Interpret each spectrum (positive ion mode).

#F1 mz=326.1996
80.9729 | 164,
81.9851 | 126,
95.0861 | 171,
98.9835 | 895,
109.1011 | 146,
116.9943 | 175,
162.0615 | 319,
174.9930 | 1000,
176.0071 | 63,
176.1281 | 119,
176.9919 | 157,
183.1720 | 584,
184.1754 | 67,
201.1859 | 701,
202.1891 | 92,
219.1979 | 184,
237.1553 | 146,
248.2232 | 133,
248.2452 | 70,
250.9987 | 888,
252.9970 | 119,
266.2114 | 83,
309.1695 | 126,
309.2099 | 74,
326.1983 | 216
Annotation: Tentative composition C14H32NO5S+. This ion alone may not settle the call. Some main peaks are unassigned, so the spectrum may be mixed. Eluted at 4.9 min.

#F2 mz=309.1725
81.0684 | 68,
95.0835 | 137,
97.1005 | 60 = C7H13+,
109.1012 | 126 = C8H13+,
183.1731 | 1000 = C12H23O+,
184.1774 | 167
Annotation: Likely formula C14H28O5S ([M+H]+, ion C14H29O5S+). A better scan would help confirm this. Estimated probability 0.73. Eluted at 4.9 min.
Chance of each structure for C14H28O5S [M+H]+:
  2-dodecanoyloxyethanesulfonic acid, CCCCCCCCCCCC(=O)OCCS(=O)(=O)O: 0.26
  other: 0.74

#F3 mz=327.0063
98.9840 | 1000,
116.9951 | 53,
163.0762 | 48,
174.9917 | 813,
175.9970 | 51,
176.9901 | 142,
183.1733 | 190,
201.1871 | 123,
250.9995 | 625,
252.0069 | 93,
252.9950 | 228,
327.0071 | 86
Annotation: Tentatively Tris(1-chloro-2-propyl)phosphate, CC(CCl)OP(=O)(OC(C)CCl)OC(C)CCl or a related isomer (C9H18Cl3O4P, [M+H]+). A better scan would help confirm this. Estimated probability 0.68. Eluted at 4.9 min.
Chance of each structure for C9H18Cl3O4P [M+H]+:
  Tris(1-chloro-2-propyl)phosphate, CC(CCl)OP(=O)(OC(C)CCl)OC(C)CCl: 0.42
  Tris(2-chloropropyl) phosphate, CC(Cl)COP(=O)(OCC(C)Cl)OCC(C)Cl: 0.04
  other: 0.54

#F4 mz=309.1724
85.1003 | 45 = C6H13+,
95.0837 | 122,
109.1008 | 285 = C8H13+,
123.1193 | 51,
183.1726 | 1000 = C12H23O+,
184.1758 | 91
Annotation: Likely formula C14H28O5S ([M+H]+, ion C14H29O5S+). A better scan would help confirm this. Estimated probability 0.74. Eluted at 4.9 min.
Chance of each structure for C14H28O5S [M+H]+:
  2-dodecanoyloxyethanesulfonic acid, CCCCCCCCCCCC(=O)OCCS(=O)(=O)O: 0.26
  other: 0.74

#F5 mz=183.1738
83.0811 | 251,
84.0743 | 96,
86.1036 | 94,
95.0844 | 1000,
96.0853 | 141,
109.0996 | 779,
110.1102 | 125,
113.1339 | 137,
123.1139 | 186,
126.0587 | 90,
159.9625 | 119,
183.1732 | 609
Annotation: Ion formula C12H23O+; adduct and structure open. A better scan would help confirm this. Eluted at 4.9 min.

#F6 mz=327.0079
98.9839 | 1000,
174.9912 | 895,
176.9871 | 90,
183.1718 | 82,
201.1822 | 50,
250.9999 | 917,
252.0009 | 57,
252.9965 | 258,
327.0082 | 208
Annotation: Tentative composition C9H19Cl3O4P+. Estimated probability 0.80. Eluted at 5.0 min.
Chance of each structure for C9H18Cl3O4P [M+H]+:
  Tris(2-chloropropyl) phosphate, CC(Cl)COP(=O)(OCC(C)Cl)OCC(C)Cl: 0.37
  Tris(1-chloro-2-propyl)phosphate, CC(CCl)OP(=O)(OC(C)CCl)OC(C)CCl: 0.17
  bis(1-chloropropan-2-yl) 2-chloropropyl phosphate, CC(Cl)COP(=O)(OC(C)CCl)OC(C)CCl: 0.06
  1-chloropropan-2-yl bis(2-chloropropyl) phosphate, CC(Cl)COP(=O)(OCC(C)Cl)OC(C)CCl: 0.04
  Tris(3-chloropropyl) phosphate, O=P(OCCCCl)(OCCCCl)OCCCCl: 0.04
  other: 0.32

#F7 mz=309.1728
85.0992 | 58,
95.0849 | 153 = C7H11+,
96.0894 | 47,
97.0998 | 43 = C7H13+,
109.0987 | 46,
110.1053 | 43,
123.1159 | 51 = C9H15+,
165.1631 | 91 = C12H21+,
183.1728 | 1000 = C12H23O+,
184.1801 | 156
Annotation: Likely formula C14H28O5S ([M+H]+, ion C14H29O5S+). A better scan would help confirm this. Estimated probability 0.90. Eluted at 5.0 min.
Chance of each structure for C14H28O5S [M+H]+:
  2-dodecanoyloxyethanesulfonic acid, CCCCCCCCCCCC(=O)OCCS(=O)(=O)O: 0.39
  other: 0.61

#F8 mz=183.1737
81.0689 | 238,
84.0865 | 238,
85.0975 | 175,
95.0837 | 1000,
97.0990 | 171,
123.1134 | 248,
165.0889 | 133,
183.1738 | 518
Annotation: Ion formula C12H23O+; adduct and structure open. A better scan would help confirm this. Some main peaks are unassigned, so the spectrum may be mixed. Eluted at 5.0 min.

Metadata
Species: Homo sapiens
Acquired on: maXis
Preparation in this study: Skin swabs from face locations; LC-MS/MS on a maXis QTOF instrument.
Treatment: Colgate facial cleanser
Time: day 14, 24 hours after use
Material: facial skin swab
Study: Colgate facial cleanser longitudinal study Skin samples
Keywords: Facial cleanser, skin, temporal
